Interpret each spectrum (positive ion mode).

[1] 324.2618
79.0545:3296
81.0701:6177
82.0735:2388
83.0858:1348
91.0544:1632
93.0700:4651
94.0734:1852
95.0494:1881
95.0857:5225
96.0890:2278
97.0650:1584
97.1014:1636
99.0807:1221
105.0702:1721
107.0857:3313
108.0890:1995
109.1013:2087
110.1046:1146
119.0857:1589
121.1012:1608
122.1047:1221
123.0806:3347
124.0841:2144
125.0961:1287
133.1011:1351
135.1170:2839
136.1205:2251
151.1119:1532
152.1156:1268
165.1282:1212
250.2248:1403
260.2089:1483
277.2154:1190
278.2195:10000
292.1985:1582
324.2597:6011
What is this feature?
Ion formula probably C20H35O3+. What was isolated is the M+1 isotope of that ion. Retention time: 788 s.

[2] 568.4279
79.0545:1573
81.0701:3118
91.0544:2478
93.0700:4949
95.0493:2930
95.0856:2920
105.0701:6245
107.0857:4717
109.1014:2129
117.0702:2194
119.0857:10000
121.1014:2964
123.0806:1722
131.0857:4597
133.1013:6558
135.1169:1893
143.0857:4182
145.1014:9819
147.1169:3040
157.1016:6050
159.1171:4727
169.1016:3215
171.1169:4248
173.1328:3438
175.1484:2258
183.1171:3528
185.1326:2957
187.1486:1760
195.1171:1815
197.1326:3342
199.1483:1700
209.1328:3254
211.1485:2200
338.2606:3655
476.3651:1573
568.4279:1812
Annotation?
By mass alone: 173.1328 C13H17+, 171.1169 C13H15+, 169.1016 C13H13+, 159.1171 C12H15+, 157.1016 C12H13+, 147.1169 C11H15+, 145.1014 C11H13+, 143.0857 C11H11+, 135.1169 C10H15+, 133.1013 C10H13+, 131.0857 C10H11+, 123.0806 C8H11O+, 121.1014 C9H13+, 119.0857 C9H11+, 117.0702 C9H9+, 109.1014 C8H13+, 107.0857 C8H11+, 105.0701 C8H9+, 95.0856 C7H11+, 95.0493 C6H7O+, 93.0700 C7H9+, 91.0544 C7H7+, 81.0701 C6H9+, 79.0545 C6H7+. Ranked ion formulas (unconfirmed): C36H59NO2P+, score 0.14. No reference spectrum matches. Retention time: 790 s.

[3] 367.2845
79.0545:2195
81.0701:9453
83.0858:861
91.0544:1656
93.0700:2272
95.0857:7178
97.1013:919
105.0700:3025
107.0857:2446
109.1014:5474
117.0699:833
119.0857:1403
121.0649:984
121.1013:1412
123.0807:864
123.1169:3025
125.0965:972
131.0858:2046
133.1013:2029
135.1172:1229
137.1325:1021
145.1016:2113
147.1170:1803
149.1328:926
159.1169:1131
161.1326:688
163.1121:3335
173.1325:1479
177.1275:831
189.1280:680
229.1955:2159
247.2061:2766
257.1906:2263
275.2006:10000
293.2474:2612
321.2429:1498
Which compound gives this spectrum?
Likely formula C22H38O4 ([M+H]+, ion C22H39O4+). Retention time: 789 s.
Fragment ions: m/z 79.0545 C6H7+; m/z 81.0701 C6H9+; m/z 83.0858 C6H11+; m/z 91.0544 C7H7+; m/z 93.0700 C7H9+; m/z 95.0857 C7H11+; m/z 97.1013 C7H13+; m/z 105.0700 C8H9+; m/z 107.0857 C8H11+; m/z 109.1014 C8H13+; m/z 117.0699 C9H9+; m/z 119.0857 C9H11+; m/z 121.0649 C8H9O+; m/z 121.1013 C9H13+; m/z 123.0807 C8H11O+; m/z 123.1169 C9H15+; m/z 125.0965 C8H13O+; m/z 131.0858 C10H11+; m/z 133.1013 C10H13+; m/z 135.1172 C10H15+; m/z 137.1325 C10H17+; m/z 145.1016 C11H13+; m/z 147.1170 C11H15+; m/z 149.1328 C11H17+; m/z 159.1169 C12H15+; m/z 161.1326 C12H17+; m/z 163.1121 C11H15O+; m/z 173.1325 C13H17+; m/z 177.1275 C12H17O+; m/z 189.1280 C13H17O+; m/z 247.2061 C17H27O+; m/z 293.2474 C19H33O2+ loss of C3H6O2; m/z 321.2429 C20H33O3+ loss of C2H6O

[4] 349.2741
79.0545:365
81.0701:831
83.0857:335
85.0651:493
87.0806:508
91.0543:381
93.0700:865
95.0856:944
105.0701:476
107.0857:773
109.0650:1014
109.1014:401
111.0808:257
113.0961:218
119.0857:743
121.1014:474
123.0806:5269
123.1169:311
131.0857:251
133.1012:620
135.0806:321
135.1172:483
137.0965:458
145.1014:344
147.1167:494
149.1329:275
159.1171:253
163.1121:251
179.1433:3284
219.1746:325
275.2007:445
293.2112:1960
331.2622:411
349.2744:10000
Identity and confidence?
Likely formula C22H36O3 ([M+H]+, ion C22H37O3+). Retention time: 785 s.
Ranked candidates for C22H36O3 [M+H]+: CCCC=Cc1oc(CCCCCCCCCCC(=O)O)c(C)c1C, p=30%; something else, p=70%
Fragment ions: m/z 79.0545 C6H7+; m/z 81.0701 C6H9+; m/z 83.0857 C6H11+; m/z 85.0651 C5H9O+; m/z 87.0806 C5H11O+; m/z 91.0543 C7H7+; m/z 93.0700 C7H9+; m/z 95.0856 C7H11+; m/z 105.0701 C8H9+; m/z 107.0857 C8H11+; m/z 109.0650 C7H9O+; m/z 109.1014 C8H13+; m/z 111.0808 C7H11O+; m/z 113.0961 C7H13O+; m/z 119.0857 C9H11+; m/z 121.1014 C9H13+; m/z 123.0806 C8H11O+; m/z 123.1169 C9H15+; m/z 131.0857 C10H11+; m/z 133.1012 C10H13+; m/z 135.0806 C9H11O+; m/z 135.1172 C10H15+; m/z 137.0965 C9H13O+; m/z 145.1014 C11H13+; m/z 147.1167 C11H15+; m/z 149.1329 C11H17+; m/z 159.1171 C12H15+; m/z 163.1121 C11H15O+; m/z 179.1433 C12H19O+; m/z 219.1746 C15H23O+; m/z 275.2007 C18H27O2+ loss of C4H10O; m/z 293.2112 C18H29O3+ loss of C4H8; m/z 331.2622 C22H35O2+ loss of H2O; m/z 349.2744 precursor

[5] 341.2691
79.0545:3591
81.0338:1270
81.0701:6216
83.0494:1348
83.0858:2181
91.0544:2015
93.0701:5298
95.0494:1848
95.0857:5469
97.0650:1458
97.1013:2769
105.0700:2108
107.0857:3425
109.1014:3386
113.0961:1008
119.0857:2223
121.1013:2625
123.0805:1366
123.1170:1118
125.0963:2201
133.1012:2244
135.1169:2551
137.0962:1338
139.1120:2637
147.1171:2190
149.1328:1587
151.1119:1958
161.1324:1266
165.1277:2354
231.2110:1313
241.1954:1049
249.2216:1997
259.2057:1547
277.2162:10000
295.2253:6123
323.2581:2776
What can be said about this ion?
Tentatively the lipid FA 18:2;O2 ethyl ester (C20H36O4, [M+H]+). Retention time: 785 s.
Fragment ions: m/z 79.0545 C6H7+; m/z 81.0338 C5H5O+; m/z 81.0701 C6H9+; m/z 83.0494 C5H7O+; m/z 83.0858 C6H11+; m/z 91.0544 C7H7+; m/z 93.0701 C7H9+; m/z 95.0494 C6H7O+; m/z 95.0857 C7H11+; m/z 97.0650 C6H9O+; m/z 97.1013 C7H13+; m/z 105.0700 C8H9+; m/z 107.0857 C8H11+; m/z 109.1014 C8H13+; m/z 113.0961 C7H13O+; m/z 119.0857 C9H11+; m/z 121.1013 C9H13+; m/z 123.0805 C8H11O+; m/z 123.1170 C9H15+; m/z 125.0963 C8H13O+; m/z 133.1012 C10H13+; m/z 135.1169 C10H15+; m/z 137.0962 C9H13O+; m/z 139.1120 C9H15O+; m/z 147.1171 C11H15+; m/z 149.1328 C11H17+; m/z 151.1119 C10H15O+; m/z 161.1324 C12H17+; m/z 165.1277 C11H17O+; m/z 231.2110 C17H27+; m/z 241.1954 C18H25+; m/z 249.2216 C17H29O+ loss of C3H8O3; m/z 259.2057 C18H27O+ loss of C2H10O3; m/z 277.2162 C18H29O2+ loss of C2H8O2; m/z 323.2581 C20H35O3+ loss of H2O

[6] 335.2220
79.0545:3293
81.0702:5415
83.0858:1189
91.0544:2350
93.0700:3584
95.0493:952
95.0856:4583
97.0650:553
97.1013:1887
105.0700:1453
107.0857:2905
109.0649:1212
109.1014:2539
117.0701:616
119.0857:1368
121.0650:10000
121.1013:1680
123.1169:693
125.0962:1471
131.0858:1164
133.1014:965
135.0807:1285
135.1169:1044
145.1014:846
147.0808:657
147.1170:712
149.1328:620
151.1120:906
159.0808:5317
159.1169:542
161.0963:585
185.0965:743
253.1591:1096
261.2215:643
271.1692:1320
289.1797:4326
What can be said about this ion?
Ion formula C20H31O4+; adduct and structure open. This scan alone may not settle the call. Retention time: 785 s.
Fragment ions: m/z 79.0545 C6H7+; m/z 81.0702 C6H9+; m/z 83.0858 C6H11+; m/z 91.0544 C7H7+; m/z 93.0700 C7H9+; m/z 95.0493 C6H7O+; m/z 95.0856 C7H11+; m/z 97.0650 C6H9O+; m/z 97.1013 C7H13+; m/z 105.0700 C8H9+; m/z 107.0857 C8H11+; m/z 109.0649 C7H9O+; m/z 109.1014 C8H13+; m/z 117.0701 C9H9+; m/z 119.0857 C9H11+; m/z 121.0650 C8H9O+; m/z 121.1013 C9H13+; m/z 123.1169 C9H15+; m/z 125.0962 C8H13O+; m/z 131.0858 C10H11+; m/z 133.1014 C10H13+; m/z 135.0807 C9H11O+; m/z 135.1169 C10H15+; m/z 145.1014 C11H13+; m/z 147.0808 C10H11O+; m/z 147.1170 C11H15+; m/z 149.1328 C11H17+; m/z 151.1120 C10H15O+; m/z 159.0808 C11H11O+; m/z 159.1169 C12H15+; m/z 161.0963 C11H13O+; m/z 253.1591 C18H21O+ loss of C2H10O3; m/z 261.2215 C18H29O+ loss of C2H2O3; m/z 271.1692 C18H23O2+ loss of C2H8O2; m/z 289.1797 C18H25O3+ loss of C2H6O

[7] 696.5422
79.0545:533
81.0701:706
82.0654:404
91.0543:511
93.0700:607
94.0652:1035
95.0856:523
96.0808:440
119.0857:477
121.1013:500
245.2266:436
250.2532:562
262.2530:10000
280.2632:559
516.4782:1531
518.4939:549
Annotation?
Tentatively the lipid HexCer 34:3;O2 (C40H73NO8, [M+H]+). Retention time: 787 s.
Fragment ions: m/z 79.0545 C6H7+; m/z 81.0701 C6H9+; m/z 82.0654 C5H8N+; m/z 91.0543 C7H7+; m/z 93.0700 C7H9+; m/z 94.0652 C6H8N+; m/z 95.0856 C7H11+; m/z 96.0808 C6H10N+; m/z 119.0857 C9H11+; m/z 121.1013 C9H13+; m/z 245.2266 C18H29+; m/z 250.2532 C17H32N+; m/z 262.2530 C18H32N+; m/z 280.2632 C18H34NO+; m/z 516.4782 C34H62NO2+; m/z 518.4939 C34H64NO2+

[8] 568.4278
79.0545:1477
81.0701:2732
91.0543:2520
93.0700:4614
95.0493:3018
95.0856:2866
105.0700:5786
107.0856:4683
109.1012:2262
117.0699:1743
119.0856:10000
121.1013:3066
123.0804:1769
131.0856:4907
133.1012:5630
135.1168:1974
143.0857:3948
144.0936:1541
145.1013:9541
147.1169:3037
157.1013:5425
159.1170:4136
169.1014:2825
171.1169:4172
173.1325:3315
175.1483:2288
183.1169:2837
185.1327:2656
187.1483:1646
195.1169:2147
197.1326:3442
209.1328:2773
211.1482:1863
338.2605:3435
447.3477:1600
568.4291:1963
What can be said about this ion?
By mass alone: 173.1325 C13H17+, 171.1169 C13H15+, 169.1014 C13H13+, 159.1170 C12H15+, 157.1013 C12H13+, 147.1169 C11H15+, 145.1013 C11H13+, 143.0857 C11H11+, 135.1168 C10H15+, 133.1012 C10H13+, 131.0856 C10H11+, 121.1013 C9H13+, 119.0856 C9H11+, 117.0699 C9H9+, 109.1012 C8H13+, 107.0856 C8H11+, 105.0700 C8H9+, 95.0856 C7H11+, 95.0493 C6H7O+, 93.0700 C7H9+, 91.0543 C7H7+, 81.0701 C6H9+, 79.0545 C6H7+. Ranked ion formulas (unconfirmed): C36H59NO2P+, score 0.12. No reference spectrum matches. Retention time: 773 s.

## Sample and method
Source: Solanum lycopersicum
MS platform: Q Exactive
Material: Seedling
Time: 48h
Extract: methanol-water (1:1)
Method: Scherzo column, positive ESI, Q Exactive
Data set: Tomato Endophyte Positive Mode
